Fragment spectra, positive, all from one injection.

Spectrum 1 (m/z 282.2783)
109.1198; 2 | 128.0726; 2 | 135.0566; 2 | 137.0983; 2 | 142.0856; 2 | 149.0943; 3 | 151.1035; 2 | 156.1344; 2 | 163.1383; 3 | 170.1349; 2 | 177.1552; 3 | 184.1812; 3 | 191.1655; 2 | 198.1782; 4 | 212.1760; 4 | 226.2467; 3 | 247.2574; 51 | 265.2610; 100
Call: Best ion formula, uncertain: C18H36NO+. Much of the strong signal is not assigned to this ion. Eluted at 59.6 min.

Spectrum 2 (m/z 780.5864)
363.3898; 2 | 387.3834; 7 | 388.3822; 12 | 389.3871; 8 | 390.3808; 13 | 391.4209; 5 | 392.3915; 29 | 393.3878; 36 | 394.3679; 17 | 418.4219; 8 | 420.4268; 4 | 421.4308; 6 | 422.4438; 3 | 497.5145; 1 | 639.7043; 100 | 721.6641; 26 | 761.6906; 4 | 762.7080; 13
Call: Best ion formula, uncertain: C45H83NO7P+. This scan alone may not settle the call. Much of the strong signal is not assigned to this ion. Eluted at 59.6 min.

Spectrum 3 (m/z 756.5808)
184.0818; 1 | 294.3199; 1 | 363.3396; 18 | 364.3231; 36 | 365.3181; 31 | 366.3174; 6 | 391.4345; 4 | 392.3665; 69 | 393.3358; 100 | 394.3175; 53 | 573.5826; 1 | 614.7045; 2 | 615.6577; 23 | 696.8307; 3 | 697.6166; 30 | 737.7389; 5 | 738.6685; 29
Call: Best ion formula, uncertain: C43H81NO7P+. The selected precursor is its M+2 isotope peak. Eluted at 59.7 min.

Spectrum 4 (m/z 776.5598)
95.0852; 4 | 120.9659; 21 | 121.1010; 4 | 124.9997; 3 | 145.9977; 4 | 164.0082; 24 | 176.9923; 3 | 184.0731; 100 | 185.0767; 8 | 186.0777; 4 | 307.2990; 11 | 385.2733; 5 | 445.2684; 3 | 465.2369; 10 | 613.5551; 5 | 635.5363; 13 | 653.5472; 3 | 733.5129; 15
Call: Best ion formula, uncertain: C45H79NO7P+. This scan alone may not settle the call. Eluted at 59.7 min.
Annotated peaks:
733.5129 C43H74O7P+ (C2H5N lost)
613.5551 C41H73O3+
385.2733 C25H37O3+
307.2990 C21H39O+
184.0731 C5H15NO4P+
95.0852 C7H11+

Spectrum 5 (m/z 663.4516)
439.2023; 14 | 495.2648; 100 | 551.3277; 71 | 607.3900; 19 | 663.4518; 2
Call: Likely Tris(2,4-di-tert-butylphenyl)phosphate, CC(C)(C)c1ccc(OP(=O)(Oc2ccc(C(C)(C)C)cc2C(C)(C)C)Oc2ccc(C(C)(C)C)cc2C(C)(C)C)c(C(C)(C)C)c1 or a close isomer (C42H63O4P, [M+H]+). Eluted at 59.8 min.
Annotated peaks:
663.4518 C42H64O4P+ precursor
607.3900 C38H56O4P+ (C4H8 lost)
551.3277 C34H48O4P+
495.2648 C30H40O4P+
439.2023 C26H32O4P+
Structure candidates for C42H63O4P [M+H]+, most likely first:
Tris(2,4-di-tert-butylphenyl)phosphate, CC(C)(C)c1ccc(OP(=O)(Oc2ccc(C(C)(C)C)cc2C(C)(C)C)Oc2ccc(C(C)(C)C)cc2C(C)(C)C)c(C(C)(C)C)c1 40%
tris(3,5-ditert-butylphenyl) phosphate, CC(C)(C)c1cc(OP(=O)(Oc2cc(C(C)(C)C)cc(C(C)(C)C)c2)Oc2cc(C(C)(C)C)cc(C(C)(C)C)c2)cc(C(C)(C)C)c1 4%
not listed 56%

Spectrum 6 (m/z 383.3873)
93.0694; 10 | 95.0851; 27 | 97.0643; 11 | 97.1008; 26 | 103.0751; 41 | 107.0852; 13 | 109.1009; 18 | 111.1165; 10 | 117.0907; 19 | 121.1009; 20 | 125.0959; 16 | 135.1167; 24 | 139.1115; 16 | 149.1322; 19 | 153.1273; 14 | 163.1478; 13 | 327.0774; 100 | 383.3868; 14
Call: Ion C25H51O2+, likely [M+H]+ of C25H50O2; structure open. Eluted at 59.8 min.
Annotated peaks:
383.3868 C25H51O2+ precursor
163.1478 C12H19+
153.1273 C10H17O+
149.1322 C11H17+
139.1115 C9H15O+
135.1167 C10H15+
125.0959 C8H13O+
121.1009 C9H13+
117.0907 C6H13O2+
111.1165 C8H15+
109.1009 C8H13+
107.0852 C8H11+
103.0751 C5H11O2+
97.1008 C7H13+
97.0643 C6H9O+
95.0851 C7H11+
93.0694 C7H9+
Structure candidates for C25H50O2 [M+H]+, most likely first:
Methyl tetracosanoate, CCCCCCCCCCCCCCCCCCCCCCCC(=O)OC 38%
not listed 62%

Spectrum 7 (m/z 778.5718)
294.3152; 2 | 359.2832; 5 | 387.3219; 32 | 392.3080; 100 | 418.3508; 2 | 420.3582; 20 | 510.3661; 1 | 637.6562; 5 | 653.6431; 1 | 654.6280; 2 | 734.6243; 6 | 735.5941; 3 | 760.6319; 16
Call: Composition C45H81NO7P+; not identified further. This scan alone may not settle the call. Eluted at 59.8 min.
Annotated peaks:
420.3582 C23H51NO3P+

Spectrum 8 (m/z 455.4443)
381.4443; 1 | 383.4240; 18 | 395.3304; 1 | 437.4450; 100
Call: Best ion formula, uncertain: C29H59O3+. This scan alone may not settle the call. Much of the strong signal is not assigned to this ion. Eluted at 59.8 min.

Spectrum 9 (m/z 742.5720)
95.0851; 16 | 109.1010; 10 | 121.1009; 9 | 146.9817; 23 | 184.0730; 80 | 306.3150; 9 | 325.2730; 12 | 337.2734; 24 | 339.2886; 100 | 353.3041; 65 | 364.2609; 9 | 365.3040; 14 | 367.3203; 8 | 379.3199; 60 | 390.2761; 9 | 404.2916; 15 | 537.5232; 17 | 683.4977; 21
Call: Best ion formula, uncertain: C42H81NO7P+. Eluted at 59.9 min.
Annotated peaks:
683.4977 C39H72O7P+ (C3H9N lost)
537.5232 C35H69O3+
404.2916 C21H43NO4P+
390.2761 C20H41NO4P+
379.3199 C24H43O3+
367.3203 C23H43O3+
365.3040 C23H41O3+
364.2609 C18H39NO4P+
353.3041 C22H41O3+
339.2886 C21H39O3+
337.2734 C21H37O3+
325.2730 C20H37O3+
306.3150 C21H40N+
184.0730 C5H15NO4P+
121.1009 C9H13+
109.1010 C8H13+
95.0851 C7H11+

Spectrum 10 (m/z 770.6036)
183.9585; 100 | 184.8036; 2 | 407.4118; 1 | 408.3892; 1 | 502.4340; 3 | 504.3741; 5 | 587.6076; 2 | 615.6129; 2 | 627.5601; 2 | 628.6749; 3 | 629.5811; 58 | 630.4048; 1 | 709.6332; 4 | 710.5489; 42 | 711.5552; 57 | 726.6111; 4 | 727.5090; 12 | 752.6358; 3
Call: Best ion formula, uncertain: C44H85NO7P+. Eluted at 60.1 min.

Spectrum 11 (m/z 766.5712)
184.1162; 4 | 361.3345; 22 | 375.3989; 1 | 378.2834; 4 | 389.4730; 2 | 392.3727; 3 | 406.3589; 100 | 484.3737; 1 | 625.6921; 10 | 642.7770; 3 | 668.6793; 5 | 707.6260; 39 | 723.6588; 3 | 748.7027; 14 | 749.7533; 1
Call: Best ion formula, uncertain: C44H81NO7P+. Eluted at 60.3 min.
Annotated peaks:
361.3345 C24H43NO+•

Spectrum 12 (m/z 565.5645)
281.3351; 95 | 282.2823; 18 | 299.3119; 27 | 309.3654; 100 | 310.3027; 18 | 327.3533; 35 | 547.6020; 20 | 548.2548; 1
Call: Composition C36H73N2O2+; not identified further. This scan alone may not settle the call. Much of the strong signal is not assigned to this ion. Eluted at 60.3 min.

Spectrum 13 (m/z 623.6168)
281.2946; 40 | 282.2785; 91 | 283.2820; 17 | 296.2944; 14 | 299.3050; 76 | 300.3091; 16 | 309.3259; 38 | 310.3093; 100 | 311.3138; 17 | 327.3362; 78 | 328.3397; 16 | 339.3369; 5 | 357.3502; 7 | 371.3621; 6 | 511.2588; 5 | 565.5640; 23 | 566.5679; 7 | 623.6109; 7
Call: Best ion formula, uncertain: C38H79N4O2+. This scan alone may not settle the call. Eluted at 60.3 min.
Annotated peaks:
565.5640 C36H73N2O2+ (C2H6N2 lost)
371.3621 C22H47N2O2+
339.3369 C21H43N2O+
327.3362 C20H43N2O+
310.3093 C20H40NO+
309.3259 C20H41N2+
299.3050 C18H39N2O+
296.2944 C19H38NO+
282.2785 C18H36NO+
281.2946 C18H37N2+
Structure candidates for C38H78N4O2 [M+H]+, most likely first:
CCCCCCCCCCCCCCCC(=O)NCCNCCNCCNC(=O)CCCCCCCCCCCCCCC 27%
not listed 73%

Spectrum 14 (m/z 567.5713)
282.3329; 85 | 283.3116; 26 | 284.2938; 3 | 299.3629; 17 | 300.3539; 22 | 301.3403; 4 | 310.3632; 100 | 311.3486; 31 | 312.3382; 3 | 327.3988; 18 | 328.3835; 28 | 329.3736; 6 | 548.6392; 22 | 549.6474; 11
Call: Best ion formula, uncertain: C36H73N2O2+. The selected precursor is its M+2 isotope peak. Eluted at 60.4 min.

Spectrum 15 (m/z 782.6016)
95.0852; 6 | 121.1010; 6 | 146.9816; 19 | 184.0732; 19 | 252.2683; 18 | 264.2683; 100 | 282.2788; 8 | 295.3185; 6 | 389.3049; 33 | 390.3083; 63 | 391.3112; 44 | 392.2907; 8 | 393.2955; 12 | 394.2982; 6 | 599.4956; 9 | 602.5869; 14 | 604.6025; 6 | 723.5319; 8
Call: Tentatively the lipid PE 40:2 (C45H86NO8P, [M+H-H2O]+). This scan alone may not settle the call. Eluted at 60.4 min.
Annotated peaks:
723.5319 C42H76O7P+ (C3H9N lost)
604.6025 C40H78NO2+
602.5869 C40H76NO2+
392.2907 C20H43NO4P+
389.3049 C25H41O3+
282.2788 C18H36NO+
264.2683 C18H34N+
252.2683 C17H34N+
184.0732 C5H15NO4P+
121.1010 C9H13+
95.0852 C7H11+

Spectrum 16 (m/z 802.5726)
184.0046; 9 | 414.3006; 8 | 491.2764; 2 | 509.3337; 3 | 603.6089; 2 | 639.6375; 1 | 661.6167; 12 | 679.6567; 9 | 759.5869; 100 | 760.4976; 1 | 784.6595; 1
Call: Best ion formula, uncertain: C45H82NNaO7P+. Another ion of the same compound would help confirm this. Much of the strong signal is not assigned to this ion. Eluted at 60.5 min.

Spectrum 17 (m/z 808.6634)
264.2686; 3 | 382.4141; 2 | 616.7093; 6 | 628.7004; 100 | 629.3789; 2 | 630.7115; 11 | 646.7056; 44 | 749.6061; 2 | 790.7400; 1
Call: Composition C48H90NO8+; not identified further. This scan alone may not settle the call. Much of the strong signal is not assigned to this ion. Eluted at 60.5 min.

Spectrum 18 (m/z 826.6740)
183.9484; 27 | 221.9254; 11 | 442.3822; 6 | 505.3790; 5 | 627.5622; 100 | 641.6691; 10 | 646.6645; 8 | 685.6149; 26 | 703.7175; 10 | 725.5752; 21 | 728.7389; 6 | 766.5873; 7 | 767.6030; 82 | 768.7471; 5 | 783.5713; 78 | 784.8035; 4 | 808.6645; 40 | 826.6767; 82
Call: Best ion formula, uncertain: C48H92NO9+. Eluted at 60.5 min.

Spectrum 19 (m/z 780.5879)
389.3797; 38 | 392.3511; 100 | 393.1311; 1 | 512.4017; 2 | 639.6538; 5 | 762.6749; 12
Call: Tentatively the lipid PE 40:3 (C45H84NO8P, [M+H-H2O]+). Eluted at 60.6 min.
Annotated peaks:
392.3511 C25H46NO2+

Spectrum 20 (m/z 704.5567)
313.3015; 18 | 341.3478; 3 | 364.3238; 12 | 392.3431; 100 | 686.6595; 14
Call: Best ion formula, uncertain: C39H79NO7P+. This scan alone may not settle the call. Eluted at 60.6 min.

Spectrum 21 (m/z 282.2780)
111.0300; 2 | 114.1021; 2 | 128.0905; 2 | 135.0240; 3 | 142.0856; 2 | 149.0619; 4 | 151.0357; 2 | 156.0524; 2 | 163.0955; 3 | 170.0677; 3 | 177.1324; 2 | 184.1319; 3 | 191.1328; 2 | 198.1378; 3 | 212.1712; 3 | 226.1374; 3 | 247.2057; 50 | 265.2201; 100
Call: Composition C18H36NO+; not identified further. This scan alone may not settle the call. Much of the strong signal is not assigned to this ion. Eluted at 60.6 min.

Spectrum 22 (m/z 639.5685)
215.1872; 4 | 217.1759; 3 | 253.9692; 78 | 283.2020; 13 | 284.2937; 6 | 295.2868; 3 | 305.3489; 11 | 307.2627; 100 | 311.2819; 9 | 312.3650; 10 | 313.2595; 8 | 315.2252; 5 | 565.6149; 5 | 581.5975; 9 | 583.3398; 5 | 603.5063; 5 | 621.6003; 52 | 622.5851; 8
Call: Best ion formula, uncertain: C43H75O3+. This scan alone may not settle the call. Eluted at 60.7 min.

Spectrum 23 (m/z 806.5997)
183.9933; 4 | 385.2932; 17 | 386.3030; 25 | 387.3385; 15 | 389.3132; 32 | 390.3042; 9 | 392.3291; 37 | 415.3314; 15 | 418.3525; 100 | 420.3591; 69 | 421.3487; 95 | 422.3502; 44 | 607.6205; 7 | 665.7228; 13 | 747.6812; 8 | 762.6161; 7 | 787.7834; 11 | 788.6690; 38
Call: Best ion formula, uncertain: C47H85NO7P+. This scan alone may not settle the call. Eluted at 60.8 min.

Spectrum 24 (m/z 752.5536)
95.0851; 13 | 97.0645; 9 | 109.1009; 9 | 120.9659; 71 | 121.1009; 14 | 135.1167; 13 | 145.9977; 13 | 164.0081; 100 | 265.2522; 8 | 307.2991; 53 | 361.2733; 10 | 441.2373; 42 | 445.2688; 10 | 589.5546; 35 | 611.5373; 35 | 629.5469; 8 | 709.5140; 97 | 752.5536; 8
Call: Precursor loses C2H8NO4P to 611.5373. By mass alone: 135.1167 C10H15+, 121.1009 C9H13+, 109.1009 C8H13+, 97.0645 C6H9O+, 95.0851 C7H11+. Eluted at 61.0 min.

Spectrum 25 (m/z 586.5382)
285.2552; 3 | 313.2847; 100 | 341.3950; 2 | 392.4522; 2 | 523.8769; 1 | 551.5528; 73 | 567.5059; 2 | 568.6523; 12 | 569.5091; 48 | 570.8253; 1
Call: Composition C35H72NO5+; not identified further. This scan alone may not settle the call. Much of the strong signal is not assigned to this ion. Eluted at 61.1 min.

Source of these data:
Species: Homo sapiens
Mass spectrometer: LTQ Orbitrap Velos
Preparation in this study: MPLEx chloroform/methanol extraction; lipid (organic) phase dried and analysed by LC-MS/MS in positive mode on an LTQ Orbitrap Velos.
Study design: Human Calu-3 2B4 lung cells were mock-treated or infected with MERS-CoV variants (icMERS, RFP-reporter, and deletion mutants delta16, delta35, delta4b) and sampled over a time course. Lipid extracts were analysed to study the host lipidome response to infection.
This injection: treatment: MERS-CoV delta16 mutant infection; method: lipidomics, positive mode; material: Calu-3 2B4 cells; time: 3 hours
Title: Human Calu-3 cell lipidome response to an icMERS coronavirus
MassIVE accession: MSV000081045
